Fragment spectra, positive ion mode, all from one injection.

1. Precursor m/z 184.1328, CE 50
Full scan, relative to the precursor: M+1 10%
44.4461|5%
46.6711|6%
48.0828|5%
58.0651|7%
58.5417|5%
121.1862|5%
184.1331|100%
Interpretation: Composition C10H18NO2+; not identified further. This scan alone may not settle the call. Observed at 379 s.

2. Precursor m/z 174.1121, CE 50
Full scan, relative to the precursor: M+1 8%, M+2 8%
52.3022|14%
56.0408|14%
62.3663|15%
71.4128|14%
102.0912|99% (C5H12NO+ (loss of C3H4O2))
164.6719|15%
174.1122|100% (C8H16NO3+ (precursor))
Interpretation: Composition C8H16NO3+; not identified further. This scan alone may not settle the call. Confidence 0.97. Observed at 380 s.

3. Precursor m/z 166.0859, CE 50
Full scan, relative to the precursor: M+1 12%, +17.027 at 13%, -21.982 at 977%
64.1793|19%
64.5550|15%
66.4142|16%
81.5035|18%
120.0803|100% (C8H10N+ (loss of CH2O2))
145.2646|17%
Interpretation: C9H12NO2+; most likely C9H11NO2 as [M+H]+. No structure assigned. This scan alone may not settle the call. Confidence 0.82. Observed at 380 s.
Ranked candidates for C9H11NO2 [M+H]+: Phenylalanine, NC(Cc1ccccc1)C(=O)O 13%; something else 87%

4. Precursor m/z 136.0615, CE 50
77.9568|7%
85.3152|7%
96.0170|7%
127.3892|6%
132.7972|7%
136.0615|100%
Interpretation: Composition C5H6N5+; not identified further. This scan alone may not settle the call. Observed at 380 s.

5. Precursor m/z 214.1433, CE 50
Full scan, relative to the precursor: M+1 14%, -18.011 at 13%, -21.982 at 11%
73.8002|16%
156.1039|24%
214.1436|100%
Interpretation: Composition C11H20NO3+; not identified further. This scan alone may not settle the call. Observed at 380 s.

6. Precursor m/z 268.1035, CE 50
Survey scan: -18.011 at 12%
82.1951|14%
101.1563|14%
136.0617|100% (C5H6N5+)
142.3628|16%
Interpretation: C10H14N5O4+; most likely C10H13N5O4 as [M+H]+. No structure assigned. This scan alone may not settle the call. Confidence 0.73. Observed at 380 s.
Ranked candidates for C10H13N5O4 [M+H]+: 2-(hydroxymethyl)-5-(2-imino-1H-purin-9-yl)oxolane-3,4-diol, N=c1nc2c(c[nH]1)ncn2C1OC(CO)C(O)C1O 22%; Adenosine, Nc1ncnc2c1ncn2C1OC(CO)C(O)C1O 4%; 2-(6-aminopurin-9-yl)oxane-3,4,5-triol, Nc1ncnc2c1ncn2C1OCC(O)C(O)C1O 4%; Nc1nncc2c1ncn2C1OC(CO)C(O)C1O 4%; something else 66%

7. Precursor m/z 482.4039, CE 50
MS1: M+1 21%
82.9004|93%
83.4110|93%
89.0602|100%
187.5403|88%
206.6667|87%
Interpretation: Best ion formula, uncertain: C25H56NO7+. This scan alone may not settle the call. Some main peaks are unassigned, so the spectrum may be mixed. Observed at 380 s.

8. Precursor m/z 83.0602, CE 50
42.0337|100% (C2H4N+ (loss of C2H3N))
58.7577|2%
83.0603|30% (C4H7N2+ (precursor))
Interpretation: Composition C4H7N2+; not identified further. This scan alone may not settle the call. Confidence 0.96. Observed at 380 s.

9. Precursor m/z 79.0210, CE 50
52.6617|7%
61.0107|10% (C2H5S+ (loss of H2O))
61.4397|6%
63.9979|27%
64.7036|6%
79.0211|100% (C2H7OS+ (precursor))
Interpretation: C2H6OS, seen as [M+H]+; assigned to Dimethyl sulfoxide, C[S+](C)[O-]. Confidence 0.90. Observed at 380 s.
Ranked candidates for C2H6OS [M+H]+: Dimethyl sulfoxide, C[S+](C)[O-] 90%; something else 10%

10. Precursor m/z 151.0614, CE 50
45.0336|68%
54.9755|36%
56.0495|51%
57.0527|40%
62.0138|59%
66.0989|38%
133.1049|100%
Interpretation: Composition C5H12NO2S+; not identified further. What was isolated is the M+1 isotope of that ion. The spectrum may be mixed. Observed at 381 s.

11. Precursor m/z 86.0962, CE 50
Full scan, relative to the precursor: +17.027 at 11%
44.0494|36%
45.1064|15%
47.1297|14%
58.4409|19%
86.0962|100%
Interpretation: Composition C5H12N+; not identified further. This scan alone may not settle the call. Observed at 381 s.

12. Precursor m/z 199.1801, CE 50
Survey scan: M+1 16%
62.9952|24%
74.0964|100% (C4H12N+)
79.8801|29%
100.0761|44% (C5H10NO+ (loss of C6H13N))
132.8666|26%
199.1812|27% (C11H23N2O+ (precursor))
Interpretation: C11H23N2O+; most likely C11H22N2O as [M+H]+. No structure assigned. Confidence 0.85. Observed at 381 s.
Ranked candidates for C11H22N2O [M+H]+: 3-cyclohexyl-1,1-diethylurea, CCN(CC)C(=O)NC1CCCCC1 37%; something else 63%

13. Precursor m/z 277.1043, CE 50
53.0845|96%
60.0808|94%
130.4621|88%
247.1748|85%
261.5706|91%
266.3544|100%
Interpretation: Best ion formula, uncertain: C10H22KO6+. Another ion of the same compound would help confirm this. Some main peaks are unassigned, so the spectrum may be mixed. Observed at 381 s.

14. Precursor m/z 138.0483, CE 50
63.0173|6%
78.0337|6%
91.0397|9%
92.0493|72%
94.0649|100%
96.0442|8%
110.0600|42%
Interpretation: No formula scored well. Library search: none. The spectrum may be mixed. Observed at 381 s.

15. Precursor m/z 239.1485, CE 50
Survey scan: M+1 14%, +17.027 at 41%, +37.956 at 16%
66.8491|16%
71.7765|17%
73.5768|16%
89.0594|100% (C4H9O2+)
124.8141|19%
133.0862|31% (C6H13O3+)
233.3375|16%
Interpretation: C10H23O6+; most likely C10H22O6 as [M+H]+. No structure assigned. This scan alone may not settle the call. Confidence 0.75. Observed at 381 s.
Ranked candidates for C10H22O6 [M+H]+: pentaethylene glycol, OCCOCCOCCOCCOCCO 47%; something else 53%

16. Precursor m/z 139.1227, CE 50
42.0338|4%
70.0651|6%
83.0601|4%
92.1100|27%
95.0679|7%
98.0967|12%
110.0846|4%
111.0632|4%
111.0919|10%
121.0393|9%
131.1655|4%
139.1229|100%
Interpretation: Composition C8H15N2+; not identified further. The spectrum may be mixed. Observed at 381 s.

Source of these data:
Species: Homo sapiens (uninfected)
Mass spectrometer: Thermo Orbitrap Exploris 240
Sample metadata: time: 8 h; material: red blood cells; health: uninfected; dose: 41 µM; chromatography: HILIC; Atlantis Premier BEH Z-HILIC (100 x 2.1mm, 1.7um)
Dataset: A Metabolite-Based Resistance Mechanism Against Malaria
